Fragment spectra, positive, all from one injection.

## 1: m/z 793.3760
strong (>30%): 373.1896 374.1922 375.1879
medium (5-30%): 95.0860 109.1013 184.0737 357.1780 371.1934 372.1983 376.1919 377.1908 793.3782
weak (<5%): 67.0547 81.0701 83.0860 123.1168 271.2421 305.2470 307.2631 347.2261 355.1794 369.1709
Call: Low-mass fragments fit 109.1013 C8H13+, 95.0860 C7H11+. Formula: undetermined. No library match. Observed at 36.4 min.

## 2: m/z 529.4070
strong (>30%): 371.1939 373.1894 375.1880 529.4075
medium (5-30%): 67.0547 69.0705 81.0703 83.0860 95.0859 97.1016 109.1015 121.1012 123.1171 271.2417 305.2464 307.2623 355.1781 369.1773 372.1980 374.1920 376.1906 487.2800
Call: Low-mass fragments fit 123.1171 C9H15+, 109.1015 C8H13+, 97.1016 C7H13+, 95.0859 C7H11+, 83.0860 C6H11+, 81.0703 C6H9+, 69.0705 C5H9+, 67.0547 C5H7+. Formula: undetermined. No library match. Observed at 36.4 min.

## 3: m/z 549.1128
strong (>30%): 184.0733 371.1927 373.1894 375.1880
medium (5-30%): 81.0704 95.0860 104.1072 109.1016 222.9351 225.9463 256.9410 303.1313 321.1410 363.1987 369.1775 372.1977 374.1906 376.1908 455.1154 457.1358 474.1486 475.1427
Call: Low-mass fragments fit 109.1016 C8H13+, 104.1072 C5H14NO+, 95.0860 C7H11+, 81.0704 C6H9+. Formula: undetermined. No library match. Observed at 36.5 min.

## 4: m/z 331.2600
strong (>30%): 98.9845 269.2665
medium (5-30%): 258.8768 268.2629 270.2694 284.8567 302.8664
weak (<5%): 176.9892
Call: Ion formula C20H36NaO2+; adduct and structure open. Another ion of the same compound would help confirm this. Observed at 36.5 min.

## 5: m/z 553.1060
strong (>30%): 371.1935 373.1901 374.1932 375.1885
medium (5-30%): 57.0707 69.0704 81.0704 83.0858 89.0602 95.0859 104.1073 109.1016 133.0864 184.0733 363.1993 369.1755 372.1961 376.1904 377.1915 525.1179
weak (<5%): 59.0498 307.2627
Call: Low-mass fragments fit 109.1016 C8H13+, 104.1073 C5H14NO+, 95.0859 C7H11+, 89.0602 C4H9O2+, 83.0858 C6H11+, 81.0704 C6H9+, 69.0704 C5H9+, 57.0707 C4H9+. Formula: undetermined. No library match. Observed at 36.5 min.

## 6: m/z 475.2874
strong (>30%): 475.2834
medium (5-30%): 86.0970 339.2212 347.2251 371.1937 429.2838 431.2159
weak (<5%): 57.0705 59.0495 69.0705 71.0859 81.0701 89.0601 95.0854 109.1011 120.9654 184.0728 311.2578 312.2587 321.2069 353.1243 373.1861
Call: Precursor loses CH2O2 to 429.2838. Low-mass fragments fit 109.1011 C8H13+, 95.0854 C7H11+, 89.0601 C4H9O2+, 86.0970 C5H12N+, 81.0701 C6H9+, 71.0859 C5H11+, 59.0495 C3H7O+, 57.0705 C4H9+. Formula: undetermined. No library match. Observed at 36.5 min.

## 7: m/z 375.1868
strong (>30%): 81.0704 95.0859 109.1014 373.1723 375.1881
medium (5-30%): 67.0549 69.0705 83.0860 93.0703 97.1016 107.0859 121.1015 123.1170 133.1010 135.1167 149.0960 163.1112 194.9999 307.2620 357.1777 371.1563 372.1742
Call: Precursor loses H2O to 357.1777. Formula candidates: C14H31O11+, score 0.54; C15H27N4O7+, score 0.39. Top candidate: [M+H]+ of C14H30O11. Under C14H31O11+: main product ions: 109.1014 C8H13+, 95.0859 C7H11+, 83.0860 C6H11+, 81.0704 C6H9+, 69.0705 C5H9+, 67.0549 C5H7+. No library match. Observed at 36.5 min.

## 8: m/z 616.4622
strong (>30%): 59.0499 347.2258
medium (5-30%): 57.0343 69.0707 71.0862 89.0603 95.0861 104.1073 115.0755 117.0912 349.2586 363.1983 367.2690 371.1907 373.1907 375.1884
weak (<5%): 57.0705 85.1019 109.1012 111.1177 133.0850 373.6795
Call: Peaks explained: 117.0912 C6H13O2+, 89.0603 C4H9O2+, 59.0499 C3H7O+. Likely PPG (10), CC(O)COC(C)COC(C)COC(C)COC(C)COC(C)COC(C)COC(C)COC(C)COC(C)CO (C30H62O11, [M+NH4]+). Likely class: Organooxygen compounds. Observed at 36.5 min.
Structure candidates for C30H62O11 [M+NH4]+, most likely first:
- PPG (10), CC(O)COC(C)COC(C)COC(C)COC(C)COC(C)COC(C)COC(C)COC(C)COC(C)CO, p=0.83
- other, p=0.17

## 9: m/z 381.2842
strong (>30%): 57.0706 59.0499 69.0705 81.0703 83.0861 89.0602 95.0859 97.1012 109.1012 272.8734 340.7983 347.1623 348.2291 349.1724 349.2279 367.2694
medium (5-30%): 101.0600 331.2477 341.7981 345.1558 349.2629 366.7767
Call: Low-mass fragments fit 109.1012 C8H13+, 97.1012 C7H13+, 95.0859 C7H11+, 83.0861 C6H11+, 81.0703 C6H9+, 69.0705 C5H9+, 59.0499 C3H7O+, 57.0706 C4H9+. Formula: undetermined. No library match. Observed at 36.5 min.

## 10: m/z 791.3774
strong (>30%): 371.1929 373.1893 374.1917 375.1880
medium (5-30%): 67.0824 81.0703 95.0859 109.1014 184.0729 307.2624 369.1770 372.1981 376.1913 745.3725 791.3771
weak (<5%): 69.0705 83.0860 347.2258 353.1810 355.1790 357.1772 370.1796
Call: Low-mass fragments fit 109.1014 C8H13+, 95.0859 C7H11+, 81.0703 C6H9+. Formula: undetermined. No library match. Observed at 36.5 min.

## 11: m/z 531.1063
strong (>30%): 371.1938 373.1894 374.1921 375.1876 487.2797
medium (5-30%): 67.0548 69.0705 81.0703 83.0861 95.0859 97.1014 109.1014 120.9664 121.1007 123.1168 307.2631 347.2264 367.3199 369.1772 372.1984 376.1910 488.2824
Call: Low-mass fragments fit 123.1168 C9H15+, 109.1014 C8H13+, 97.1014 C7H13+, 95.0859 C7H11+, 83.0861 C6H11+, 81.0703 C6H9+, 69.0705 C5H9+, 67.0548 C5H7+. Formula: undetermined. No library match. Observed at 36.6 min.

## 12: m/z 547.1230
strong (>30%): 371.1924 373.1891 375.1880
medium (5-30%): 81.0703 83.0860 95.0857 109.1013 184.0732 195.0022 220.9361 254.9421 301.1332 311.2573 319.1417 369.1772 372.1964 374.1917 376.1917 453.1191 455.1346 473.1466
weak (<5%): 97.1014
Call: Low-mass fragments fit 109.1013 C8H13+, 95.0857 C7H11+, 83.0860 C6H11+, 81.0703 C6H9+. Formula: undetermined. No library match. Observed at 36.6 min.

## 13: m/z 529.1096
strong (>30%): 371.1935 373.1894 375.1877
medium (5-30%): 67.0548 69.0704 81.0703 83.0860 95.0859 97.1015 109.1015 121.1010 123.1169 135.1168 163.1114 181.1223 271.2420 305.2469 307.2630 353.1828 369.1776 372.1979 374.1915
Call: Low-mass fragments fit 123.1169 C9H15+, 121.1010 C9H13+, 109.1015 C8H13+, 97.1015 C7H13+, 95.0859 C7H11+, 83.0860 C6H11+, 81.0703 C6H9+, 67.0548 C5H7+. Formula: undetermined. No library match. Observed at 36.6 min.

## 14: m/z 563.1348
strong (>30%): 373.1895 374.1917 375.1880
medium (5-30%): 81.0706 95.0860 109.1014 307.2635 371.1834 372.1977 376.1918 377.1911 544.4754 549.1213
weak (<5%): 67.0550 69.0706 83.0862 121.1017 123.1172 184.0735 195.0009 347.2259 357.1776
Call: Low-mass fragments fit 109.1014 C8H13+, 95.0860 C7H11+, 81.0706 C6H9+. Formula: undetermined. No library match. Observed at 36.6 min.

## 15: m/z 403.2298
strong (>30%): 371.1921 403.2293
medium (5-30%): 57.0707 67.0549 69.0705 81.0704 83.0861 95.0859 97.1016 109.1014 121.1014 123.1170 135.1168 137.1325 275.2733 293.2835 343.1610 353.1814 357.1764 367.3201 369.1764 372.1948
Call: Likely metal adduct ion. Observed at 36.6 min.

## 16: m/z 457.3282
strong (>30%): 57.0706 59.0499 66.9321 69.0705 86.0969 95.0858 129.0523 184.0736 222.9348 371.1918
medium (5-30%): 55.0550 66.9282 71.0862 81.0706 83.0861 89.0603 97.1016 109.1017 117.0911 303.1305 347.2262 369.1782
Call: Low-mass fragments fit 95.0858 C7H11+, 86.0969 C5H12N+, 83.0861 C6H11+, 81.0706 C6H9+, 71.0862 C5H11+, 69.0705 C5H9+, 59.0499 C3H7O+, 57.0706 C4H9+. Formula: undetermined. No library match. Observed at 36.6 min.

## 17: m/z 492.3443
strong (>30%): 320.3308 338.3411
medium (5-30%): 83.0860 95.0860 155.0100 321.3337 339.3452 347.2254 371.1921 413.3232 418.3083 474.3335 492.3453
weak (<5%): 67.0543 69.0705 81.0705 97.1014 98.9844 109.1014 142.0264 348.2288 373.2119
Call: Main product ions: 474.3335 C25H49NO5P+, 418.3083 C22H45NO4P+, 320.3308 C22H42N+, 155.0100 C3H8O5P+, 95.0860 C7H11+, 83.0860 C6H11+. Likely the lipid LPE O-20:2 (C25H50NO6P, [M+H]+). Observed at 36.6 min.

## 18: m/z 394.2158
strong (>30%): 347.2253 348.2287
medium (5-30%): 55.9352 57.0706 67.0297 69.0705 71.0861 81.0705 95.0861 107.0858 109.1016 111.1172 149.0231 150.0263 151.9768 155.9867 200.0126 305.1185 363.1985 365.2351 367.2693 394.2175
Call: Low-mass fragments fit 111.1172 C8H15+, 109.1016 C8H13+, 107.0858 C8H11+, 95.0861 C7H11+, 81.0705 C6H9+, 69.0705 C5H9+, 67.0297 C3H3N2+, 57.0706 C4H9+. Formula: undetermined. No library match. Observed at 36.6 min.

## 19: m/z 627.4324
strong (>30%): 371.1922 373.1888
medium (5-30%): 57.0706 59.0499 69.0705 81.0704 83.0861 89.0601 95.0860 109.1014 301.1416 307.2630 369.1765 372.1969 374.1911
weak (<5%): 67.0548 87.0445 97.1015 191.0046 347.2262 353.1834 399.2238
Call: Low-mass fragments fit 109.1014 C8H13+, 95.0860 C7H11+, 89.0601 C4H9O2+, 83.0861 C6H11+, 81.0704 C6H9+, 69.0705 C5H9+, 59.0499 C3H7O+, 57.0706 C4H9+. Formula: undetermined. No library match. Observed at 36.6 min.

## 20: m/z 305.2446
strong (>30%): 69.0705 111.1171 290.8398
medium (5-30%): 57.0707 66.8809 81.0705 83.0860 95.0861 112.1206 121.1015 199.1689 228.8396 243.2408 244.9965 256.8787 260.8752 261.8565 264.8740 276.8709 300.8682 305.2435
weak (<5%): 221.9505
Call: Low-mass fragments fit 111.1171 C8H15+, 95.0861 C7H11+, 83.0860 C6H11+, 81.0705 C6H9+, 69.0705 C5H9+. Formula: undetermined. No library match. Observed at 36.6 min.

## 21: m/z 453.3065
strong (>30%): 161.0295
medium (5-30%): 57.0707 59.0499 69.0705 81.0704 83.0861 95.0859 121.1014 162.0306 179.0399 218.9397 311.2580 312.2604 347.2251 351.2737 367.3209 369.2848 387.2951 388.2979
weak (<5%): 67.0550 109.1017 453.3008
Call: Low-mass fragments fit 121.1014 C9H13+, 95.0859 C7H11+, 83.0861 C6H11+, 81.0704 C6H9+, 69.0705 C5H9+, 59.0499 C3H7O+, 57.0707 C4H9+. Formula: undetermined. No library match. Observed at 36.7 min.

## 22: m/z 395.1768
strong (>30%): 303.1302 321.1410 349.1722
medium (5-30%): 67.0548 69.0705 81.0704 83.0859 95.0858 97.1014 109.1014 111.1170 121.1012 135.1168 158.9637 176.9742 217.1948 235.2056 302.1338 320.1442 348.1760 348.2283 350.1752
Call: Precursor loses CH2O2 to 349.1722. Low-mass fragments fit 121.1012 C9H13+, 111.1170 C8H15+, 109.1014 C8H13+, 97.1014 C7H13+, 95.0858 C7H11+, 83.0859 C6H11+, 81.0704 C6H9+, 69.0705 C5H9+. Formula candidates: C14H27N4O9+, score 0.34. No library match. Observed at 36.7 min.

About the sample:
Species: Bathymodiolus azoricus
MS platform: Q Exactive
Preparation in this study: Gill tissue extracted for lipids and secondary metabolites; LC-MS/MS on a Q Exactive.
Material: gill tissue
Data set: Bathymodiolus comp
Accession: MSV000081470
